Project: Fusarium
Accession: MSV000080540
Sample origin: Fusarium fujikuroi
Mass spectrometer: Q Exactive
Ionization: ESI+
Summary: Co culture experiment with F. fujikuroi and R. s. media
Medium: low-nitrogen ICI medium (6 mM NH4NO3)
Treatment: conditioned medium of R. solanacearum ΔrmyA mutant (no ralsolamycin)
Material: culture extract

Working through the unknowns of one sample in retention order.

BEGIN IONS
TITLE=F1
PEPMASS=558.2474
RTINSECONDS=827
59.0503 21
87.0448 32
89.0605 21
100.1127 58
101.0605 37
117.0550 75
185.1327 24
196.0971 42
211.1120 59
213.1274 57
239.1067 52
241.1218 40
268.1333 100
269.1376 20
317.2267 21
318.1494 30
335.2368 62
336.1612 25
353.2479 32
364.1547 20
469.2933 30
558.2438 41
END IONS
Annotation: Fragments with one fitting formula: 117.0550 C5H9O3+, 101.0605 C5H9O2+, 100.1127 C6H14N+, 89.0605 C4H9O2+, 87.0448 C4H7O2+. Commonly read as 89.0605 (polyethylene glycol unit), though other structures fit.

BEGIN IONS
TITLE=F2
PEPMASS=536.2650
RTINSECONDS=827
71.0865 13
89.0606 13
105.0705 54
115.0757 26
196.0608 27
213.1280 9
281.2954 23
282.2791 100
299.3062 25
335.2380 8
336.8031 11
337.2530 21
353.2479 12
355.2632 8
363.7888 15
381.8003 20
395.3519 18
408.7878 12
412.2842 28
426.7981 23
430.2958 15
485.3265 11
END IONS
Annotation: Best ion formula, uncertain: C26H43NNaO7S+. This spectrum alone may not be enough to confirm it. Estimated probability 0.81.
Annotated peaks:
  412.2842: C24H39NNaO3+ loss of C2H4O4S
  282.2791: C18H36NO+
  213.1280: C15H17O+
  196.0608: C9H10NO4+
  115.0757: C6H11O2+
  105.0705: C8H9+
  71.0865: C5H11+

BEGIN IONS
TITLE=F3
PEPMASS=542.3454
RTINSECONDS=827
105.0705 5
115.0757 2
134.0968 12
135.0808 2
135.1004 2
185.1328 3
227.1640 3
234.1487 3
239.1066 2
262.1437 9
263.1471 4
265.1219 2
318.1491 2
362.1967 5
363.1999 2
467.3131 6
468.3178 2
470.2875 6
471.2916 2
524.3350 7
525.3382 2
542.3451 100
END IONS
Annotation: Best ion formula, uncertain: C30H49NNaO6+. Estimated probability 0.60.
Annotated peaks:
  542.3451: C30H49NNaO6+ (precursor)
  524.3350: C30H47NNaO5+ loss of H2O
  470.2875: C26H41NNaO5+ loss of C4H8O
  467.3131: C28H44NaO4+ loss of C2H5NO2
  265.1219: C16H18NaO2+
  262.1437: C15H20NO3+
  239.1066: C16H15O2+
  234.1487: C14H20NO2+
  227.1640: C13H23O3+
  185.1328: C14H17+
  135.0808: C9H11O+
  134.0968: C9H12N+
  115.0757: C6H11O2+
  105.0705: C8H9+

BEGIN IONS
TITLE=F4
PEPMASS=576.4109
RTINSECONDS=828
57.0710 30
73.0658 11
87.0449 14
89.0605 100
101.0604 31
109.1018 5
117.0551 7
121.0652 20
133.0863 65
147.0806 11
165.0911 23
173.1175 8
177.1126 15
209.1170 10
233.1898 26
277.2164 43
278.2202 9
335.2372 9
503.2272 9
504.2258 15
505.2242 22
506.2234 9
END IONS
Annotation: Tentatively Anapoe-X-114, CC(C)(C)CC(C)(C)c1ccc(OCCOCCOCCOCCOCCOCCOCCOCCO)cc1 (C30H54O9, [M+NH4]+). Estimated probability 0.69.
Ranked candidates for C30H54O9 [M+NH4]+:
  Anapoe-X-114, CC(C)(C)CC(C)(C)c1ccc(OCCOCCOCCOCCOCCOCCOCCOCCO)cc1, p=0.69
  none of these, p=0.31
Annotated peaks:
  277.2164: C18H29O2+
  233.1898: C16H25O+
  177.1126: C8H17O4+
  173.1175: C9H17O3+
  165.0911: C10H13O2+
  147.0806: C10H11O+
  133.0863: C6H13O3+
  121.0652: C8H9O+
  117.0551: C5H9O3+
  109.1018: C8H13+
  101.0604: C5H9O2+
  89.0605: C4H9O2+
  87.0449: C4H7O2+
  73.0658: C4H9O+
  57.0710: C4H9+

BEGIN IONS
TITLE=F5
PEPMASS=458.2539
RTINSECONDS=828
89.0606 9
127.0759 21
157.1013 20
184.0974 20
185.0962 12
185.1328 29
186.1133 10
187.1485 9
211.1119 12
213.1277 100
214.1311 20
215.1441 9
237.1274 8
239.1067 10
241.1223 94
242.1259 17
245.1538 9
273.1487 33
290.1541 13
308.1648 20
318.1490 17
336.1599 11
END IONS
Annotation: Best ion formula, uncertain: C26H36NO6+. Estimated probability 0.65.
Annotated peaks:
  308.1648: C20H22NO2+ loss of C6H14O4
  273.1487: C17H21O3+ loss of C9H15NO3
  245.1538: C16H21O2+
  241.1223: C16H17O2+
  239.1067: C16H15O2+
  237.1274: C17H17O+
  215.1441: C15H19O+
  213.1277: C15H17O+
  211.1119: C15H15O+
  187.1485: C14H19+
  186.1133: C9H16NO3+
  185.1328: C14H17+
  185.0962: C13H13O+
  184.0974: C9H14NO3+
  157.1013: C12H13+
  127.0759: C7H11O2+

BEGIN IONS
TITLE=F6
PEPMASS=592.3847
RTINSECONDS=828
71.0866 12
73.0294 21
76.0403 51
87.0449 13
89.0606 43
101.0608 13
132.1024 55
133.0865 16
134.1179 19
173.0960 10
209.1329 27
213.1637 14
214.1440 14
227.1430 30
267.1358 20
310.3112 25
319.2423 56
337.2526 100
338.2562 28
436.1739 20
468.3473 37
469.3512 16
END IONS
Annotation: Best ion formula, uncertain: C33H54NO8+. Estimated probability 0.65.
Annotated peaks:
  468.3473: C30H46NO3+ loss of C3H8O5
  337.2526: C24H33O+
  319.2423: C24H31+
  310.3112: C20H40NO+
  227.1430: C16H19O+
  214.1440: C11H20NO3+
  213.1637: C16H21+
  209.1329: C16H17+
  173.0960: C12H13O+
  134.1179: C6H16NO2+
  132.1024: C6H14NO2+
  101.0608: C5H9O2+
  87.0449: C4H7O2+
  76.0403: C2H6NO2+
  73.0294: C3H5O2+
  71.0866: C5H11+

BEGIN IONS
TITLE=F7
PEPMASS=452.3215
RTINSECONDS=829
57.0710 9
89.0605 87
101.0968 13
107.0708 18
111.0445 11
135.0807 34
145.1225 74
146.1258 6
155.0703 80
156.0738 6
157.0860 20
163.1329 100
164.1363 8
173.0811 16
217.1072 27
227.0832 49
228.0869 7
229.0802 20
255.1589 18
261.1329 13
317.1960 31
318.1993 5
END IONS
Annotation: Tentatively Bis[2-(2-butoxyethoxy)ethyl] hexandioate, CCCCOCCOCCOC(=O)CCCCC(=O)OCCOCCOCCCC (C22H42O8, [M+NH4]+). Estimated probability 0.68.
Ranked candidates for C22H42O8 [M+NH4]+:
  Bis[2-(2-butoxyethoxy)ethyl] hexandioate, CCCCOCCOCCOC(=O)CCCCC(=O)OCCOCCOCCCC, p=0.68
  bis[2-(2-butoxyethoxy)ethyl] 2-propylpropanedioate, CCCCOCCOCCOC(=O)C(CCC)C(=O)OCCOCCOCCCC, p=0.03
  none of these, p=0.29
Annotated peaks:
  217.1072: C10H17O5+
  173.0811: C8H13O4+
  163.1329: C8H19O3+
  157.0860: C8H13O3+
  155.0703: C8H11O3+
  145.1225: C8H17O2+
  135.0807: C9H11O+
  111.0445: C6H7O2+
  107.0708: C4H11O3+
  101.0968: C6H13O+
  89.0605: C4H9O2+
  57.0710: C4H9+

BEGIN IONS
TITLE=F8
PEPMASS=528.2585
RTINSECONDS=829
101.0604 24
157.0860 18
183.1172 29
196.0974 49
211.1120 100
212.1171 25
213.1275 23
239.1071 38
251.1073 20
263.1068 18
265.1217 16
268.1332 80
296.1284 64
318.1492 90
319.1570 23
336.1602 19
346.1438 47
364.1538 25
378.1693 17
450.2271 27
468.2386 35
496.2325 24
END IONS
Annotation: Likely formula C29H37NO8 ([M+H]+, ion C29H38NO8+). Estimated probability 0.81.
Annotated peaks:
  468.2386: C27H34NO6+ loss of C2H4O2
  378.1693: C20H26O7+•
  364.1538: C19H24O7+•
  346.1438: C19H22O6+•
  336.1602: C21H22NO3+ loss of C8H16O5
  319.1570: C21H21NO2+•
  318.1492: C21H20NO2+
  296.1284: C18H18NO3+
  268.1332: C17H18NO2+
  263.1068: C18H15O2+
  251.1073: C17H15O2+
  239.1071: C16H15O2+
  213.1275: C15H17O+
  211.1120: C15H15O+
  196.0974: C10H14NO3+
  183.1172: C14H15+
  157.0860: C8H13O3+
  101.0604: C5H9O2+

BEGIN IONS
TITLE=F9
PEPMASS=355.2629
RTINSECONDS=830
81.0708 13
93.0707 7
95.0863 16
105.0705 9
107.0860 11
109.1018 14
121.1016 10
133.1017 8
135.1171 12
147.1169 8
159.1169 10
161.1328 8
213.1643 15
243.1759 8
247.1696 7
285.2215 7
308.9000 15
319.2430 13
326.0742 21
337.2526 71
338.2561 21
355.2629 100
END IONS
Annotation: Likely 7alpha-hydroxy-3-oxo-5beta-cholan-24-oate, CC(CCC(=O)O)C1CCC2C3C(O)CC4CC(=O)CCC4(C)C3CCC12C or a close isomer (C24H38O4, [M+H-2H2O]+). Estimated probability 0.80.
Ranked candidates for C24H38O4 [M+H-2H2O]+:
  7alpha-hydroxy-3-oxo-5beta-cholan-24-oate, CC(CCC(=O)O)C1CCC2C3C(O)CC4CC(=O)CCC4(C)C3CCC12C, p=0.40
  12alpha-hydroxy-3-oxo-5beta-cholan-24-oate, CC(CCC(=O)O)C1CCC2C3CCC4CC(=O)CCC4(C)C3CC(O)C12C, p=0.16
  3beta-Hydroxy-11-oxo-5beta-cholan-24-oic Acid, CC(CCC(=O)O)C1CCC2C3CCC4CC(O)CCC4(C)C3C(=O)CC12C, p=0.04
  none of these, p=0.40
Annotated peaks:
  355.2629: C24H35O2+ (precursor)
  337.2526: C24H33O+ loss of H2O
  319.2430: C24H31+ loss of 2 H2O
  285.2215: C20H29O+ loss of C4H6O
  247.1696: C16H23O2+ loss of C8H12
  243.1759: C17H23O+ loss of C7H12O
  213.1643: C16H21+ loss of C8H14O2
  161.1328: C12H17+ loss of C12H18O2
  159.1169: C12H15+ loss of C12H20O2
  147.1169: C11H15+
  135.1171: C10H15+
  133.1017: C10H13+
  121.1016: C9H13+
  109.1018: C8H13+
  107.0860: C8H11+
  105.0705: C8H9+
  95.0863: C7H11+
  93.0707: C7H9+
  81.0708: C6H9+

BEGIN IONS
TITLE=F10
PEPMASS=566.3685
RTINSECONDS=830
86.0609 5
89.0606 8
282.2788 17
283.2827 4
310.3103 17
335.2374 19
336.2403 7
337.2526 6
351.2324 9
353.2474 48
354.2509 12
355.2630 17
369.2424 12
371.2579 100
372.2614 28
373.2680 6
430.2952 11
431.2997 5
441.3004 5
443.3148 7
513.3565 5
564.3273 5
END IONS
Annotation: Likely formula C31H48O8 ([M+NH4]+, ion C31H52NO8+). Estimated probability 0.76.
Ranked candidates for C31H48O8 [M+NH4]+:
  CC(CCC(=O)O)C1CCC2C3C(=O)CC4CC(OC(=O)CCCCCC(=O)O)CCC4(C)C3CC(O)C12C (in silico), p=0.16
  CC(=O)OC1CC2CC(=O)CC(O)C2(C)C2CC(OC(C)=O)C3(C)C(C(C)CCC(=O)OC(C)C)CCC3C12, p=0.04
  none of these, p=0.80
Annotated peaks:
  441.3004: C28H41O4+ loss of C3H11NO4
  430.2952: C26H40NO4+ loss of C5H12O4
  371.2579: C24H35O3+ loss of C7H17NO5
  355.2630: C24H35O2+
  310.3103: C20H40NO+

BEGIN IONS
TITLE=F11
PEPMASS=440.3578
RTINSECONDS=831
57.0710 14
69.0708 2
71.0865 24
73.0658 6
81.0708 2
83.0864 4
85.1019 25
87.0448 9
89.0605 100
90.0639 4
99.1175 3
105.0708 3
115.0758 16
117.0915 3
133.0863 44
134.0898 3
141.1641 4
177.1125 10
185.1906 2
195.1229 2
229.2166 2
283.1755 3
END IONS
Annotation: Tentatively CCCCCCCCCCOCCOCCOCCOCCOCCOCCO or a related isomer (C22H46O7, [M+NH4]+). Class: Organooxygen compounds. Estimated probability 0.62.
Ranked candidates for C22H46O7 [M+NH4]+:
  CCCCCCCCCCOCCOCCOCCOCCOCCOCCO, p=0.62
  CC(C)CCCCCCCOCCOCCOCCOCCOCCOCCO, p=0.06
  none of these, p=0.32
Annotated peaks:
  177.1125: C8H17O4+
  141.1641: C10H21+
  133.0863: C6H13O3+
  115.0758: C6H11O2+
  89.0605: C4H9O2+
  87.0448: C4H7O2+
  85.1019: C6H13+
  73.0658: C4H9O+
  71.0865: C5H11+
  57.0710: C4H9+

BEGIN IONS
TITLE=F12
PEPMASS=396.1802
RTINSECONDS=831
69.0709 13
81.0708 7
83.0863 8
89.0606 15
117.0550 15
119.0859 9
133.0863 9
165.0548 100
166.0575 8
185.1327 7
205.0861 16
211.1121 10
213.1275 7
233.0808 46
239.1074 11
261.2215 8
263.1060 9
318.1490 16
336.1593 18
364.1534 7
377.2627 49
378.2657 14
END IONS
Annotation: Best ion formula, uncertain: C23H26NO5+. Estimated probability 0.82.
Annotated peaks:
  336.1593: C21H22NO3+ loss of C2H4O2
  318.1490: C21H20NO2+ loss of C2H6O3
  239.1074: C16H15O2+ loss of C7H11NO3
  233.0808: C13H13O4+ loss of C10H13NO
  213.1275: C15H17O+ loss of C8H9NO4
  211.1121: C15H15O+ loss of C8H11NO4
  205.0861: C12H13O3+ loss of C11H13NO2
  185.1327: C14H17+
  165.0548: C9H9O3+
  119.0859: C9H11+
  117.0550: C5H9O3+
  83.0863: C6H11+
  81.0708: C6H9+
  69.0709: C5H9+

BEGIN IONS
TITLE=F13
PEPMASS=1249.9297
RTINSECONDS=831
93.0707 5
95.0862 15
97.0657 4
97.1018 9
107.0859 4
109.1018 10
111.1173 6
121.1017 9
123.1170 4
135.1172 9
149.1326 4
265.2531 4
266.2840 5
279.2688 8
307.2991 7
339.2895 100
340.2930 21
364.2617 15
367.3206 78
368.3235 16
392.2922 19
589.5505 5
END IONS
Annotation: Fragments with one fitting formula: 135.1172 C10H15+, 121.1017 C9H13+, 111.1173 C8H15+, 109.1018 C8H13+, 97.1018 C7H13+, 95.0862 C7H11+.

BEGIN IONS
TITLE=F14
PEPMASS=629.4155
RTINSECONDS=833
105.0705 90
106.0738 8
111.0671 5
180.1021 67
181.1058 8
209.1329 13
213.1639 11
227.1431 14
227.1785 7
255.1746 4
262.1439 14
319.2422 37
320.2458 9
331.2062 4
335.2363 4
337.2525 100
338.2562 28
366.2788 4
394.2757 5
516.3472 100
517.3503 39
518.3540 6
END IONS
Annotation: Likely formula C36H53NO7 ([M+NH4]+, ion C36H57N2O7+). Estimated probability 0.81.
Annotated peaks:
  394.2757: C26H36NO2+
  337.2525: C24H33O+
  319.2422: C24H31+
  262.1439: C15H20NO3+
  255.1746: C18H23O+
  227.1431: C16H19O+
  213.1639: C16H21+
  209.1329: C16H17+
  180.1021: C10H14NO2+
  105.0705: C8H9+

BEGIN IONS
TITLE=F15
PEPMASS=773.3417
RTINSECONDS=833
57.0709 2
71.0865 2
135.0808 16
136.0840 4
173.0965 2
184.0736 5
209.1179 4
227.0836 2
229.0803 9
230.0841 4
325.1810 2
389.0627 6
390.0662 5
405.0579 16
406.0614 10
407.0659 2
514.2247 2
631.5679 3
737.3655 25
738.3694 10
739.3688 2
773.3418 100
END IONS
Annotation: Neutral losses: HCl to 737.3655. Fragments with one fitting formula: 135.0808 C9H11O+, 71.0865 C5H11+.

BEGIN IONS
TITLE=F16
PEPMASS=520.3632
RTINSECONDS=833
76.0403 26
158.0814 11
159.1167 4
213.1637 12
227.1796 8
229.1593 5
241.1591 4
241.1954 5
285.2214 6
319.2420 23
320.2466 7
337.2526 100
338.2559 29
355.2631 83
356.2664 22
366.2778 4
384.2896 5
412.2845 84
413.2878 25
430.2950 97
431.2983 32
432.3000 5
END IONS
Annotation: Best ion formula, uncertain: C30H50NO6+. Estimated probability 0.65.
Annotated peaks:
  430.2950: C26H40NO4+ loss of C4H10O2
  412.2845: C23H40O6+•
  384.2896: C25H38NO2+ loss of C5H12O4
  355.2631: C24H35O2+ loss of C6H15NO4
  285.2214: C20H29O+
  241.1954: C18H25+
  241.1591: C17H21O+
  229.1593: C16H21O+
  227.1796: C17H23+
  213.1637: C16H21+
  159.1167: C12H15+
  158.0814: C7H12NO3+
  76.0403: C2H6NO2+

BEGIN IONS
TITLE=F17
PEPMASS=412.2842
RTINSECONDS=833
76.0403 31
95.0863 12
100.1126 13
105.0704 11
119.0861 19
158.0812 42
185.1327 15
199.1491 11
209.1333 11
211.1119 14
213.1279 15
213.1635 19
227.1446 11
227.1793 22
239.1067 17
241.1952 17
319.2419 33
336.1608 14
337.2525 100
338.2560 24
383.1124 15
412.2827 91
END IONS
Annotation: Neutral losses: C2H5NO2 to 337.2525. Candidate ion formulas, none certain: C26H38NO3+ (score 0.78, explains 82%). If right, neutral C26H37NO3, [M+H]+. Assuming C26H38NO3+: peaks explained: 337.2525 C24H33O+, 319.2419 C24H31+, 241.1952 C18H25+, 239.1067 C16H15O2+, 227.1793 C17H23+, 227.1446 C16H19O+, 213.1279 C15H17O+, 211.1119 C15H15O+, 209.1333 C16H17+, 199.1491 C15H19+, 185.1327 C14H17+, 158.0812 C7H12NO3+, 119.0861 C9H11+, 105.0704 C8H9+, 100.1126 C6H14N+, 95.0863 C7H11+, 76.0403 C2H6NO2+.

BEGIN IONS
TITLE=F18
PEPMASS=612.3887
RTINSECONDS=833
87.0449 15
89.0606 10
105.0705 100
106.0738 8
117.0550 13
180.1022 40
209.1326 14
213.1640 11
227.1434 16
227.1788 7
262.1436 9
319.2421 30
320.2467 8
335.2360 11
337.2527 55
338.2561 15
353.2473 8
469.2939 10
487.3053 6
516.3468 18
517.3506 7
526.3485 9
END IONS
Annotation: Likely formula C36H53NO7 ([M+H]+, ion C36H54NO7+). Estimated probability 0.82.
Annotated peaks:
  487.3053: C29H43O6+ loss of C7H11NO
  353.2473: C24H33O2+
  337.2527: C24H33O+
  319.2421: C24H31+
  262.1436: C15H20NO3+
  227.1434: C16H19O+
  213.1640: C16H21+
  209.1326: C16H17+
  180.1022: C10H14NO2+
  117.0550: C5H9O3+
  105.0705: C8H9+
  87.0449: C4H7O2+

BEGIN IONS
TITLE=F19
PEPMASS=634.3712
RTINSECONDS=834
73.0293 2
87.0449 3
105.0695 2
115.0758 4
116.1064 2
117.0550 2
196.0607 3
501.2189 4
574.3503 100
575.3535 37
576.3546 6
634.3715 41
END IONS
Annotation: Likely formula C36H53NO7 ([M+Na]+, ion C36H53NNaO7+). Estimated probability 0.77.
Annotated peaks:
  634.3715: C36H53NNaO7+ (precursor)
  574.3503: C34H49NNaO5+ loss of C2H4O2

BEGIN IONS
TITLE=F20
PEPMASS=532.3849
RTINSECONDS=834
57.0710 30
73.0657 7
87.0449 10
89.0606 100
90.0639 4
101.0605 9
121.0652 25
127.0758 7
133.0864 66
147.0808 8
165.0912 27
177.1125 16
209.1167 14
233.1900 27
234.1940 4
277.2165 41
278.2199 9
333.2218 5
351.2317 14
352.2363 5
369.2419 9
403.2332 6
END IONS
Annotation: Likely CC(C)(C)CC(C)(C)c1ccc(OCCOCCOCCOCCOCCOCCOCCO)cc1 (C28H50O8, [M+NH4]+). Estimated probability 0.76.
Ranked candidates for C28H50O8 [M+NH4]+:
  CC(C)(C)CC(C)(C)c1ccc(OCCOCCOCCOCCOCCOCCOCCO)cc1, p=0.76
  none of these, p=0.24
Annotated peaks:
  403.2332: C20H35O8+ (piece *c1ccc(OCCOCCOCCOCCOCCOCCOCCO)cc1)
  277.2165: C18H29O2+ (piece *CCOCCOc1ccc(C(C)(C)CC(C)(C)C)cc1)
  233.1900: C16H25O+ (piece *CCOc1ccc(C(C)(C)CC(C)(C)C)cc1)
  165.0912: C10H13O2+
  147.0808: C10H11O+
  127.0758: C7H11O2+
  121.0652: C8H9O+
  101.0605: C5H9O2+
  87.0449: C4H7O2+
  73.0657: C4H9O+
  57.0710: C4H9+ (piece *C(C)(C)C)

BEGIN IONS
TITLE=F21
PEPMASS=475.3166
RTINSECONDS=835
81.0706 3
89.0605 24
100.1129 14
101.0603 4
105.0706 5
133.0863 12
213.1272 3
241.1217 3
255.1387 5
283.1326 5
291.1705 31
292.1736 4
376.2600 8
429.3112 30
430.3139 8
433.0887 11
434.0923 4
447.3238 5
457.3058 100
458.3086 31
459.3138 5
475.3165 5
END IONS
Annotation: Fragments with one fitting formula: 133.0863 C6H13O3+, 100.1129 C6H14N+, 89.0605 C4H9O2+. Commonly read as 89.0605 (polyethylene glycol unit), though other structures fit.

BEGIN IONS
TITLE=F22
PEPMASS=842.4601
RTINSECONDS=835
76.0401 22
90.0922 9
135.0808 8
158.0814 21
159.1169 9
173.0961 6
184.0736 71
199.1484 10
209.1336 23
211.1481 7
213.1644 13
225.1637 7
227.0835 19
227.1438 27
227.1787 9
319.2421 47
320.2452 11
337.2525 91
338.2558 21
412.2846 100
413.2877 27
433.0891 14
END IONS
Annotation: Fragments with one fitting formula: 159.1169 C12H15+, 135.0808 C9H11O+, 90.0922 C4H12NO+, 76.0401 C2H6NO2+.
